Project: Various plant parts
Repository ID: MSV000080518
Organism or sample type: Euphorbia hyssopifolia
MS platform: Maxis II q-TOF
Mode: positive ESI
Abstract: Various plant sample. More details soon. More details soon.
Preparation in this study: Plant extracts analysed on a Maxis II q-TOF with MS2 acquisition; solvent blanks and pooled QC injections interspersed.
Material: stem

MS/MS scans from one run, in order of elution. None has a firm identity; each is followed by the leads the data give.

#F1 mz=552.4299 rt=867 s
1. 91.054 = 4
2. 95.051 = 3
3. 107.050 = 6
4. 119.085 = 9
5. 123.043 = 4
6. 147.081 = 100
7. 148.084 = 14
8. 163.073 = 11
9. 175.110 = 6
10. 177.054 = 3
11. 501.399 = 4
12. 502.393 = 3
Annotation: Ion formula probably C32H58NO6+.
Peaks: 119.085 = C9H11+; 147.081 = C10H11O+

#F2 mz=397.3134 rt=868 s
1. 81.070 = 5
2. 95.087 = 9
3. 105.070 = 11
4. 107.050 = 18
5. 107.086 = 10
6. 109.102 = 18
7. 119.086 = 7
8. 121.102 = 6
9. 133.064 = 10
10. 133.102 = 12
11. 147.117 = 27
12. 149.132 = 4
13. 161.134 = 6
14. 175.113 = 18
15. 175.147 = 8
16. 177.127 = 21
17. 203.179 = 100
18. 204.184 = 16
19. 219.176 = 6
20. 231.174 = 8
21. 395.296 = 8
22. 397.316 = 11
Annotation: Ion formula probably C27H41O2+. May be an in-source fragment.
Peaks: 81.070 = C6H9+; 105.070 = C8H9+; 107.050 = C7H7O+; 107.086 = C8H11+; 109.102 = C8H13+; 119.086 = C9H11+; 133.102 = C10H13+; 175.147 = C13H19+; 177.127 = C12H17O+; 231.174 = C16H23O+

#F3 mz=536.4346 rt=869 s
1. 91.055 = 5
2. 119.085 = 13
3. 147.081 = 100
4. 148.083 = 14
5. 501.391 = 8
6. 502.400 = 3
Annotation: Likely formula C32H54O5 ([M+NH4]+, ion C32H58NO5+).
Peaks: 91.055 = C7H7+; 119.085 = C9H11+; 147.081 = C10H11O+; 501.391 = C32H53O4+ (H2O + NH3 lost)

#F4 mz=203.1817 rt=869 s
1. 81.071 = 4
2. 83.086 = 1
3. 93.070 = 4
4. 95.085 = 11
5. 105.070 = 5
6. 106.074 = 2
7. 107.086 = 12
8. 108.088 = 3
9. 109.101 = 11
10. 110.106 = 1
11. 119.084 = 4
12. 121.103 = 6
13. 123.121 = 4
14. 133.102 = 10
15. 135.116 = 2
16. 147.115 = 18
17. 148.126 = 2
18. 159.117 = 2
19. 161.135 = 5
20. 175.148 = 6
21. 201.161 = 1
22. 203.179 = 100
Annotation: Composition C15H23+; not identified further.
Peaks: 81.071 = C6H9+; 83.086 = C6H11+; 93.070 = C7H9+; 95.085 = C7H11+; 105.070 = C8H9+ (C7H14 lost); 107.086 = C8H11+ (C7H12 lost); 109.101 = C8H13+ (C7H10 lost); 133.102 = C10H13+ (C5H10 lost); 159.117 = C12H15+ (C3H8 lost); 175.148 = C13H19+ (C2H4 lost)

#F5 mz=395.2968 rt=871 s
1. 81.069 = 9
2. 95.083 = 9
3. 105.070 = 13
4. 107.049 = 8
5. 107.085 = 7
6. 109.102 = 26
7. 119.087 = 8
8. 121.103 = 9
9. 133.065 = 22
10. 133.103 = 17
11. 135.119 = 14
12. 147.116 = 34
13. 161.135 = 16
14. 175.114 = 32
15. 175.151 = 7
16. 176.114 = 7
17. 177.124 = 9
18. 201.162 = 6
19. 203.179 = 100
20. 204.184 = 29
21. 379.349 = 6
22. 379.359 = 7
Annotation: Fragments with one fitting formula: 109.102 C8H13+, 107.085 C8H11+, 107.049 C7H7O+, 105.070 C8H9+, 81.069 C6H9+. No confident formula. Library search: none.

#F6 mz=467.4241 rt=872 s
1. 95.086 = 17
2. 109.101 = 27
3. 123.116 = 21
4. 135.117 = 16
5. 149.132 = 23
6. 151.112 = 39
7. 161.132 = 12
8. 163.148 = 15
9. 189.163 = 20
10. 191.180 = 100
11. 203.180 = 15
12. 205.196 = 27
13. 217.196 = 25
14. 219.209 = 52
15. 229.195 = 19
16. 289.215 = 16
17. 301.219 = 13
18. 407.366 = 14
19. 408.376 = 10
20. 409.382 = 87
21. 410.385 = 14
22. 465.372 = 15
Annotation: Fragments with one fitting formula: 151.112 C10H15O+, 109.101 C8H13+, 95.086 C7H11+. No confident formula. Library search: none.

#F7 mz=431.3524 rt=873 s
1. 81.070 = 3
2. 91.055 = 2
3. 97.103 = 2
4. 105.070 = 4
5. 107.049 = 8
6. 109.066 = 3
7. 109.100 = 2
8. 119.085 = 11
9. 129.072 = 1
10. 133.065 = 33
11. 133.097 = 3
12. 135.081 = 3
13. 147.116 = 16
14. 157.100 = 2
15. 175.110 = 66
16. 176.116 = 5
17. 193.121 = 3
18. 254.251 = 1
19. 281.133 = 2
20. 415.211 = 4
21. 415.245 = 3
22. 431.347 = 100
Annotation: Fragments with one fitting formula: 135.081 C9H11O+, 119.085 C9H11+, 105.070 C8H9+, 81.070 C6H9+. No confident formula. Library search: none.

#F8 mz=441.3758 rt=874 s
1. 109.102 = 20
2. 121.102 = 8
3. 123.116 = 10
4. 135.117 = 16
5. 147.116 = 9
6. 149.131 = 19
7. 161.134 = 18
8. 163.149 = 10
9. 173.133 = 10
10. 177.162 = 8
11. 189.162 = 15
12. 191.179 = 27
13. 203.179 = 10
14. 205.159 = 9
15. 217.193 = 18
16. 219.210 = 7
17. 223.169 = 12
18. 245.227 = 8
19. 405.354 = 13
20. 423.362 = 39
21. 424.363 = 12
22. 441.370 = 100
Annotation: Composition C30H49O2+; not identified further.

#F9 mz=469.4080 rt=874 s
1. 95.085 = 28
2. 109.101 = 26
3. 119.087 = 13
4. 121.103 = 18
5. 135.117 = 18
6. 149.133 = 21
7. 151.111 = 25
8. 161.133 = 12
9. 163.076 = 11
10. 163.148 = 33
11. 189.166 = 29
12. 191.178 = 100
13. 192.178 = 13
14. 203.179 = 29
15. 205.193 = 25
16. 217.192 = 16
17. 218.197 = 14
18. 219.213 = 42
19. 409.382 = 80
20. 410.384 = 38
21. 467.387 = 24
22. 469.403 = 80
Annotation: Likely formula C32H52O2 ([M+H]+, ion C32H53O2+).

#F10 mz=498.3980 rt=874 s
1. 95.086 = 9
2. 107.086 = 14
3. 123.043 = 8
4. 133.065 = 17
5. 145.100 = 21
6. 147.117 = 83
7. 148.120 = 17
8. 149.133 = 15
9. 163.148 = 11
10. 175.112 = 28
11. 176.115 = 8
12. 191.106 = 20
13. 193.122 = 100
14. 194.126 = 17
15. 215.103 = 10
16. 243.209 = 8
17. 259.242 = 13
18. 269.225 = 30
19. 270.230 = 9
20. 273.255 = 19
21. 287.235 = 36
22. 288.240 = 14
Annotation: Ion formula probably C32H52NO3+.
Peaks: 95.086 = C7H11+; 107.086 = C8H11+; 123.043 = C7H7O2+; 133.065 = C9H9O+; 145.100 = C11H13+; 175.112 = C12H15O+; 191.106 = C12H15O2+; 193.122 = C12H17O2+; 259.242 = C19H31+; 269.225 = C20H29+

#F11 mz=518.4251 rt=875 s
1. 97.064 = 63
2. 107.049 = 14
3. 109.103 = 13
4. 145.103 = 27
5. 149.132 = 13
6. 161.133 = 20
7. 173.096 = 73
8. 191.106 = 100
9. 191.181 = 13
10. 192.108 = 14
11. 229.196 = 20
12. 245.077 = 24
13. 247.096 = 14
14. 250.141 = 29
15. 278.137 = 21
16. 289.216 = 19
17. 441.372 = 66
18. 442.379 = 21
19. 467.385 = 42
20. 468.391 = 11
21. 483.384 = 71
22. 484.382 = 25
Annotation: Ion formula probably C32H56NO4+.
Peaks: 97.064 = C6H9O+; 107.049 = C7H7O+; 161.133 = C12H17+; 173.096 = C12H13O+; 191.106 = C12H15O2+; 247.096 = C14H15O4+; 289.216 = C19H29O2+; 441.372 = C30H49O2+ (C2H7NO2 lost); 442.379 = C30H50O2+•; 483.384 = C32H51O3+ (H2O + NH3 lost)

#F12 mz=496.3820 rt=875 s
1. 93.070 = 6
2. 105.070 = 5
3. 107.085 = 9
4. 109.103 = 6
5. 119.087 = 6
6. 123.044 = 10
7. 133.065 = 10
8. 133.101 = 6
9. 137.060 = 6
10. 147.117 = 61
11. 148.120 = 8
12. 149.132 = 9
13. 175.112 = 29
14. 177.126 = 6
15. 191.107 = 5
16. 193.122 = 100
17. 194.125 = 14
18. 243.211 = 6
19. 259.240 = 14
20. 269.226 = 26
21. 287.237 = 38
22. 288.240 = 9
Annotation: Likely formula C32H46O3 ([M+NH4]+, ion C32H50NO3+).
Peaks: 93.070 = C7H9+; 105.070 = C8H9+; 107.085 = C8H11+; 123.044 = C7H7O2+; 133.065 = C9H9O+; 133.101 = C10H13+; 137.060 = C8H9O2+; 175.112 = C12H15O+; 191.107 = C12H15O2+; 193.122 = C12H17O2+; 243.211 = C18H27+; 269.226 = C20H29+; 287.237 = C20H31O+

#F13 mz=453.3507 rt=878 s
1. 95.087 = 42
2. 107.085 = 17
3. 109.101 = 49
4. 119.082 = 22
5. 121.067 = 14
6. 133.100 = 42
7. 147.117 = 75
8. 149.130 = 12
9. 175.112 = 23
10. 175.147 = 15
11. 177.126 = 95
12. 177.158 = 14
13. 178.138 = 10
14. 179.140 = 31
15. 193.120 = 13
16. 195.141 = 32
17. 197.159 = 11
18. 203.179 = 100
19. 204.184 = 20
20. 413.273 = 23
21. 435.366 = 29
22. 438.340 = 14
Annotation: Fragments with one fitting formula: 133.100 C10H13+, 109.101 C8H13+. No confident formula. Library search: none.

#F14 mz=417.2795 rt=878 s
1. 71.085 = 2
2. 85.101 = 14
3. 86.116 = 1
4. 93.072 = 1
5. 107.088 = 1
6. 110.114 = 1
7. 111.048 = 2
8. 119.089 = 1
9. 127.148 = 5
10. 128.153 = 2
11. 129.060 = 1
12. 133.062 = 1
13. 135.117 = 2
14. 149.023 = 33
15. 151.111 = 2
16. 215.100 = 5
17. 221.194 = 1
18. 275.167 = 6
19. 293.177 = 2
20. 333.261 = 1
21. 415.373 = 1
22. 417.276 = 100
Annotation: Ion formula probably C27H38NaO2+. This ion alone may not settle the call.

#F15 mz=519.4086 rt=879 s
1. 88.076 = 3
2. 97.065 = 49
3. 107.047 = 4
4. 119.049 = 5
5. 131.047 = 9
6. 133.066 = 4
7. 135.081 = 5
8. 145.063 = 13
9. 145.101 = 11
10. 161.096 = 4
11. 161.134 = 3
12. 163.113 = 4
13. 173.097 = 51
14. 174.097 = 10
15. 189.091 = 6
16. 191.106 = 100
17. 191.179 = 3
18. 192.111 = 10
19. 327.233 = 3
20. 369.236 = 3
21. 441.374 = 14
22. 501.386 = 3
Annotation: Ion formula probably C32H55O5+.
Peaks: 97.065 = C6H9O+; 119.049 = C8H7O+; 135.081 = C9H11O+; 145.101 = C11H13+; 173.097 = C12H13O+; 189.091 = C12H13O2+; 191.106 = C12H15O2+; 441.374 = C30H49O2+ (C2H6O3 lost)

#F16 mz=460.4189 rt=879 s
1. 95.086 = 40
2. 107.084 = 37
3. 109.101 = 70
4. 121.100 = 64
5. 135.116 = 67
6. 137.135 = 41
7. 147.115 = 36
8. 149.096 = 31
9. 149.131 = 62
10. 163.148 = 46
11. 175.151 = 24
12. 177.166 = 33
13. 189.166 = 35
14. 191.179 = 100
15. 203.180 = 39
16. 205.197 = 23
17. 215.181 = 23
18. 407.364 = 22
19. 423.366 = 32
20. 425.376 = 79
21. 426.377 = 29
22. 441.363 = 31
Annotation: Composition C30H54NO2+; not identified further. A better scan would help confirm this.

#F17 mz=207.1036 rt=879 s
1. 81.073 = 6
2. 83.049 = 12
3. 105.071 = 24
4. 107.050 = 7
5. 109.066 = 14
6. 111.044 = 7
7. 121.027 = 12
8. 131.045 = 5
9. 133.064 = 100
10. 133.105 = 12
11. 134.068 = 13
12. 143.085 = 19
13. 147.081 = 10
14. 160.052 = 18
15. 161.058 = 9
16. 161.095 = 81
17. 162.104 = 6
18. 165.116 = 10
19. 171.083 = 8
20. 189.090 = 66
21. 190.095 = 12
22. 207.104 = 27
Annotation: Ion formula probably C12H15O3+. This spectrum alone may not be enough to confirm it.
Peaks: 83.049 = C5H7O+; 111.044 = C6H7O2+ (C6H8O lost); 133.064 = C9H9O+ (C3H6O2 lost); 143.085 = C11H11+ (CH2O2 + H2O lost); 147.081 = C10H11O+ (C2H4O2 lost); 160.052 = C10H8O2+•; 161.095 = C11H13O+ (CH2O2 lost); 189.090 = C12H13O2+ (H2O lost); 207.104 = C12H15O3+ precursor

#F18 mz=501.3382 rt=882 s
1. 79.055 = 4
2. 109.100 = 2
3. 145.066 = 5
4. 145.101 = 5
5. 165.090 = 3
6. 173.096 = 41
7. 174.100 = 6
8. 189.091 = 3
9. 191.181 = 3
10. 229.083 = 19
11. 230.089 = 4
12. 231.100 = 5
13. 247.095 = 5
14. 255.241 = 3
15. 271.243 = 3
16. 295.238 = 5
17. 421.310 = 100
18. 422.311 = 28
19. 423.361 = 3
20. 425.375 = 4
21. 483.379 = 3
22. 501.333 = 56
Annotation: Likely formula C32H46O3 ([M+Na]+, ion C32H46NaO3+). This ion alone may not settle the call.
Peaks: 145.101 = C11H13+; 173.096 = C12H13O+; 229.083 = C12H14NaO3+; 231.100 = C12H16NaO3+; 421.310 = C29H41O2+ (C3H5NaO lost); 501.333 = C32H46NaO3+ precursor

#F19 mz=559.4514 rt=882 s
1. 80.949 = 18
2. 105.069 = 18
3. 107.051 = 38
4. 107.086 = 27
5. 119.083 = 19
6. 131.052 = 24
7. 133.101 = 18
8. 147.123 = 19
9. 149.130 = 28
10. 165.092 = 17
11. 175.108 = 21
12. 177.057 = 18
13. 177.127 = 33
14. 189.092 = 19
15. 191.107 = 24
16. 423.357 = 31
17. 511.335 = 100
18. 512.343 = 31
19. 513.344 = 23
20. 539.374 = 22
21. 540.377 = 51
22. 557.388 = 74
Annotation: Fragments with one fitting formula: 165.092 C10H13O2+, 133.101 C10H13+, 107.086 C8H11+. No confident formula. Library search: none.

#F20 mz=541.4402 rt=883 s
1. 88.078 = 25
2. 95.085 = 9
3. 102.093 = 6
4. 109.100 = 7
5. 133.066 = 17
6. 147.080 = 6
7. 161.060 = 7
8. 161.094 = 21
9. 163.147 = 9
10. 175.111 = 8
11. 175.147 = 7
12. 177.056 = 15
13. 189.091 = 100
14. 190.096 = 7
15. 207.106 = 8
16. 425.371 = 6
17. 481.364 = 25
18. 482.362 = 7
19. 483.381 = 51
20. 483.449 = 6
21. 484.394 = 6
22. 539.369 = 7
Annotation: Ion formula probably C34H57N2O3+.
Peaks: 95.085 = C7H11+; 109.100 = C8H13+; 147.080 = C10H11O+; 161.060 = C10H9O2+; 175.111 = C12H15O+; 189.091 = C12H13O2+; 482.362 = C31H48NO3+ (C3H9N lost); 483.381 = C32H51O3+ (C2H6N2 lost)

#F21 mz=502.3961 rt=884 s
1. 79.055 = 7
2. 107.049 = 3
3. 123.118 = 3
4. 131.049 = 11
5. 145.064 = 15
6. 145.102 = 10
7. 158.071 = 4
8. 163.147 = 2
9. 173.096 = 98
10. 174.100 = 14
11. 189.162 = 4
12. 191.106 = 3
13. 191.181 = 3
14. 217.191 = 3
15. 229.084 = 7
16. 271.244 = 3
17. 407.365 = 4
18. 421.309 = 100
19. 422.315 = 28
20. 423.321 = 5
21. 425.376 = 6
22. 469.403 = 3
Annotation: Fragments with one fitting formula: 145.102 C11H13+, 79.055 C6H7+. No confident formula. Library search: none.

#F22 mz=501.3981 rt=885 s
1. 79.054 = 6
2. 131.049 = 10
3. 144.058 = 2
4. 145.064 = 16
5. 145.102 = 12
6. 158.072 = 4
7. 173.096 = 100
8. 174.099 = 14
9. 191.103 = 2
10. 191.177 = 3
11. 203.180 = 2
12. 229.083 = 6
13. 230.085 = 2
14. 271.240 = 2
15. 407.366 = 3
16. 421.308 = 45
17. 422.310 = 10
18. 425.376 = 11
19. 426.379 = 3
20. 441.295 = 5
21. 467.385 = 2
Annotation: Ion formula probably C32H53O4+. This ion alone may not settle the call.
Peaks: 79.054 = C6H7+; 131.049 = C9H7O+; 145.064 = C10H9O+; 145.102 = C11H13+; 173.096 = C12H13O+; 421.308 = C29H41O2+ (C3H12O2 lost); 425.376 = C30H49O+ (C2H4O3 lost)
